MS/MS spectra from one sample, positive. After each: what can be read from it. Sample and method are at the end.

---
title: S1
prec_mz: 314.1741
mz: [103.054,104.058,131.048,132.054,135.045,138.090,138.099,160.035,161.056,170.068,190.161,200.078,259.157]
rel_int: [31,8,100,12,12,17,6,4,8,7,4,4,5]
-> Ion formula probably C19H24NO3+. A better scan would help confirm this. Retention time: 9.4 min.

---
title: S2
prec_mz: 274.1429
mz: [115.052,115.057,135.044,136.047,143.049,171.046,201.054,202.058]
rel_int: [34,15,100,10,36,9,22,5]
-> Ion formula C16H20NO3+; adduct and structure open. Likely class: Benzodioxoles. A better scan would help confirm this. Retention time: 8.3 min.

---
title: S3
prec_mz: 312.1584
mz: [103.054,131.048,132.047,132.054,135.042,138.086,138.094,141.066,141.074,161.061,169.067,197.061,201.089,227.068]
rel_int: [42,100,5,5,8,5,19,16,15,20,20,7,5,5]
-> Ion formula C19H22NO3+; adduct and structure open. A better scan would help confirm this. Retention time: 9.3 min.

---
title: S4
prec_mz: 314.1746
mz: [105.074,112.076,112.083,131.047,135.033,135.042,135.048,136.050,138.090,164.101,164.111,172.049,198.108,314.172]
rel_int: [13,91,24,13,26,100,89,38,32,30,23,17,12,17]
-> Ion formula C19H24NO3+; adduct and structure open. Some main peaks are unassigned, so the spectrum may be mixed. Retention time: 9.5 min.

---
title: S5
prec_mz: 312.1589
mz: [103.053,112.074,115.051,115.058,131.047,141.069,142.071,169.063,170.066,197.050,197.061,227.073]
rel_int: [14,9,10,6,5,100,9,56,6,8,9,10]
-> Ion formula C19H22NO3+; adduct and structure open. A better scan would help confirm this. Retention time: 9.6 min.

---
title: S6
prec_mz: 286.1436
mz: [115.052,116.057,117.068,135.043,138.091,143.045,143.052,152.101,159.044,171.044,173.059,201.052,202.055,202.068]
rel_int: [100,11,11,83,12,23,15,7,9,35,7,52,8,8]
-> Ion formula C17H20NO3+; adduct and structure open. Likely class: Benzodioxoles. A better scan would help confirm this. Retention time: 9.3 min.

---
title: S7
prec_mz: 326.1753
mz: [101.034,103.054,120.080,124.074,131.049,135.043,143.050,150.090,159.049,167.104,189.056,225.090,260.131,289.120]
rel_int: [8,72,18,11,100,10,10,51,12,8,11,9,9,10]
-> Ion formula probably C20H24NO3+. Retention time: 9.5 min.
Chance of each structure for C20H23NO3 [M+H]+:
  CCOC(CNC(=O)C=Cc1ccccc1)c1ccc(OC)cc1 0.38
  none of these 0.62

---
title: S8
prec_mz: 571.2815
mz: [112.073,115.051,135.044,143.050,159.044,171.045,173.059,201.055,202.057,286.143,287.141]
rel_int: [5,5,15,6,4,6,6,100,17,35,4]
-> Ion formula C34H39N2O6+; adduct and structure open. A better scan would help confirm this. Retention time: 9.6 min.
Chance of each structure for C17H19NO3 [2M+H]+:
  Piperine, O=C(C=CC=Cc1ccc2c(c1)OCO2)N1CCCCC1 0.30
  none of these 0.70

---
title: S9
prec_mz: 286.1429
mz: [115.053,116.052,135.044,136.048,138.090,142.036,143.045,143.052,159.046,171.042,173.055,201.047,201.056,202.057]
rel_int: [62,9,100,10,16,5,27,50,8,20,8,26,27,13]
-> [M+H]+ of C17H19NO3; best candidate, uncertain: Piperine, O=C(C=CC=Cc1ccc2c(c1)OCO2)N1CCCCC1. Likely class: Benzodioxoles. Retention time: 9.3 min.
Chance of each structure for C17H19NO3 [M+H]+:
  Piperine, O=C(C=CC=Cc1ccc2c(c1)OCO2)N1CCCCC1 0.57
  none of these 0.43

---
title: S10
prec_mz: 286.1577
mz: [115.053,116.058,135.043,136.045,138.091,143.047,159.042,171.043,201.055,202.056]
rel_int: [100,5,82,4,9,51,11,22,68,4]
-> Ranked ion formulas (unconfirmed): C13H24N3O2S+ (69% of fragment height). Retention time: 9.2 min.

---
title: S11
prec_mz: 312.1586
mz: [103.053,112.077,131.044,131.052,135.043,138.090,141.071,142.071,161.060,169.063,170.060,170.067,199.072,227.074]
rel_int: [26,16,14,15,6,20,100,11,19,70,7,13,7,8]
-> Ion formula C19H22NO3+; adduct and structure open. A better scan would help confirm this. Retention time: 9.4 min.

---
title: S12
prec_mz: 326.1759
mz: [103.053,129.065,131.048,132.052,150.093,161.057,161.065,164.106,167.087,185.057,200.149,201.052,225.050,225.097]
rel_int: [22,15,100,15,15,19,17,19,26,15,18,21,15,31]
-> Ion formula probably C20H24NO3+. A better scan would help confirm this. Some main peaks are unassigned, so the spectrum may be mixed. Retention time: 9.5 min.

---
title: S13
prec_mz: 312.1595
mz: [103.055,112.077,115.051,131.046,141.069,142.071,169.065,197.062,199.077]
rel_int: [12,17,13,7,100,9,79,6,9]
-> Ion formula C19H22NO3+; adduct and structure open. A better scan would help confirm this. Retention time: 9.6 min.

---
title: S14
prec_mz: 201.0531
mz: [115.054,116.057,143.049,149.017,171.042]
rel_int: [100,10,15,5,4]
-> Neutral losses: C3H2O3 to 115.054. Ion formula C12H9O3+; adduct and structure open. Likely class: Benzodioxoles. Retention time: 8.2 min.
Chance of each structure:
  Piperic Acid, O=C(O)C=CC=Cc1ccc2c(c1)OCO2 as [M+H-H2O]+ 0.30
  4-(1,3-benzodioxol-5-ylmethylidene)cyclobut-2-en-1-one, O=C1C=CC1=Cc1ccc2c(c1)OCO2 as [M+H]+ 0.03
  none of these 0.67

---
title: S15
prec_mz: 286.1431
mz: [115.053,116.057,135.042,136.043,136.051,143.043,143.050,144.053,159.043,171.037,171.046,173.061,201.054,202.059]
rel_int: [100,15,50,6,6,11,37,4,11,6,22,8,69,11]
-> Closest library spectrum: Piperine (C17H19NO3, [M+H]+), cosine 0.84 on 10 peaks; too weak to name it. Retention time: 9.6 min.

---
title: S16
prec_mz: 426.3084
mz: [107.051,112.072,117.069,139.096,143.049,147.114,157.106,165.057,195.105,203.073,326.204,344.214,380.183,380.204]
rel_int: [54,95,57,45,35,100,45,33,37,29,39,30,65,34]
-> Low-mass fragments fit 117.069 C9H9+. Retention time: 9.0 min.

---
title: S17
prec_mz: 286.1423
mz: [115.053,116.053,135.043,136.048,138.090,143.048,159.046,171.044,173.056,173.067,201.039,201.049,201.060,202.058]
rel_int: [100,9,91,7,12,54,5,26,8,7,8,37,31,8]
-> Likely Piperine, O=C(C=CC=Cc1ccc2c(c1)OCO2)N1CCCCC1 (C17H19NO3, [M+H]+). Likely class: Benzodioxoles. Retention time: 9.5 min.
Chance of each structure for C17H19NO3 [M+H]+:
  Piperine, O=C(C=CC=Cc1ccc2c(c1)OCO2)N1CCCCC1 0.89
  none of these 0.11

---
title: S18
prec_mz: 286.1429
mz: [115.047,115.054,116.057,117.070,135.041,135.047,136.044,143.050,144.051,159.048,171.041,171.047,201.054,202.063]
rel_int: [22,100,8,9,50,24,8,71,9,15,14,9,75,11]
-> Low-mass fragments fit 117.070 C9H9+, 115.054 C9H7+. Retention time: 9.5 min.

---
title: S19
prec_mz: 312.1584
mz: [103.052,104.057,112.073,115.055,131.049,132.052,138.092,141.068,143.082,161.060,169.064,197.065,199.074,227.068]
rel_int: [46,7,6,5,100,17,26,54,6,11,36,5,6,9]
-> C19H22NO3+; most likely C19H21NO3 as [M+H]+. No structure assigned. A better scan would help confirm this. Retention time: 9.3 min.
Chance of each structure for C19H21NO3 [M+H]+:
  Piperettine, O=C(C=CC=CC=Cc1ccc2c(c1)OCO2)N1CCCCC1 0.39
  none of these 0.61

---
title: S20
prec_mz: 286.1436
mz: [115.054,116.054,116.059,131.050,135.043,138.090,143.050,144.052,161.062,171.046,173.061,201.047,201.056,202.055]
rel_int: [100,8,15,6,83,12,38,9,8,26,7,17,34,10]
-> C17H20NO3+; most likely C17H19NO3 as [M+H]+. No structure assigned. A better scan would help confirm this. Retention time: 9.5 min.
Chance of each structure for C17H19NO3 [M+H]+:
  Piperine, O=C(C=CC=Cc1ccc2c(c1)OCO2)N1CCCCC1 0.46
  none of these 0.54

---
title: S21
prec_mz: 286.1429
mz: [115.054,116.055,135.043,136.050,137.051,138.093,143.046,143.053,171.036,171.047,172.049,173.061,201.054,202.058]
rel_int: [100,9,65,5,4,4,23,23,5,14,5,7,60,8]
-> Ion formula C17H20NO3+; adduct and structure open. A better scan would help confirm this. Retention time: 9.5 min.

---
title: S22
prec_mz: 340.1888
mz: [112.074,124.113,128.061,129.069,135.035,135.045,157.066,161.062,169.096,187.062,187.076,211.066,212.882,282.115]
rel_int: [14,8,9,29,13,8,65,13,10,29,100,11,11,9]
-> Ion formula probably C21H26NO3+. Retention time: 8.3 min.

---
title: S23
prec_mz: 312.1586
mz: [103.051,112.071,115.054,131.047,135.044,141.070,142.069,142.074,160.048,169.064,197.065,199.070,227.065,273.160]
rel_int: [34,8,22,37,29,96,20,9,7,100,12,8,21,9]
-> Ion formula C19H22NO3+; adduct and structure open. A better scan would help confirm this. Retention time: 9.4 min.

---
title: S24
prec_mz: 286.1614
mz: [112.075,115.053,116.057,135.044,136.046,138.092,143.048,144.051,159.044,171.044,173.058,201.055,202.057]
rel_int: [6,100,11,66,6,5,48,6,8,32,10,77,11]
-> Low-mass fragments fit 115.053 C9H7+. Retention time: 8.8 min.

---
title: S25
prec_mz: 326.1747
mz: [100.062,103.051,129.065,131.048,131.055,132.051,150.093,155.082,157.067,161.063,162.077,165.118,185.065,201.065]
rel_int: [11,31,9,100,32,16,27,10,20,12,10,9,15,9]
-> Ion formula probably C20H24NO3+. Some main peaks are unassigned, so the spectrum may be mixed. Retention time: 9.5 min.

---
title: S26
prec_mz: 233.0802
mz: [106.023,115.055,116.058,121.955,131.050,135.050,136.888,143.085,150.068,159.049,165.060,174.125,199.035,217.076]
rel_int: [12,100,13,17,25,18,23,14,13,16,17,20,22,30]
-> C13H13O4+; most likely C13H12O4 as [M+H]+. No structure assigned. Some main peaks are unassigned, so the spectrum may be mixed. Retention time: 8.8 min.

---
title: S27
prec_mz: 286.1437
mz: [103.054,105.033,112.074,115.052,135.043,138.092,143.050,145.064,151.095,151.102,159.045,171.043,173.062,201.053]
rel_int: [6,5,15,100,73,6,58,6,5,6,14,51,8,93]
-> Best structure, with high confidence: Piperine, O=C(C=CC=Cc1ccc2c(c1)OCO2)N1CCCCC1 (C17H19NO3, [M+H]+). Likely class: Benzodioxoles. Retention time: 9.3 min.
Chance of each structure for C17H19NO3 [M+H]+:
  Piperine, O=C(C=CC=Cc1ccc2c(c1)OCO2)N1CCCCC1 0.91
  none of these 0.09

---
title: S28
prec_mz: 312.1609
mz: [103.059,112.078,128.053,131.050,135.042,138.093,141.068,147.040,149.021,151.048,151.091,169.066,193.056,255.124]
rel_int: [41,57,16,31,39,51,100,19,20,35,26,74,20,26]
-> Ion formula probably C19H22NO3+. Retention time: 9.5 min.

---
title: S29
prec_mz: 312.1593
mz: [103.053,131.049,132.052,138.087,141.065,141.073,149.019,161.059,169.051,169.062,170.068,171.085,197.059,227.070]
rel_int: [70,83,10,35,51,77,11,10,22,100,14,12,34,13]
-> C19H22NO3+; most likely C19H21NO3 as [M+H]+. No structure assigned. Some main peaks are unassigned, so the spectrum may be mixed. Retention time: 9.3 min.

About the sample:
Mass spectrometer: Xevo G2 Q-Tof
Extract: methanol extract
Material: plant
Method: positive ion mode, Xevo G2 Q-TOF, C18 LC-MS/MS
Title: LC-MS/MS data from 337 Medicinal Plants listed in Korean Pharmacopeia
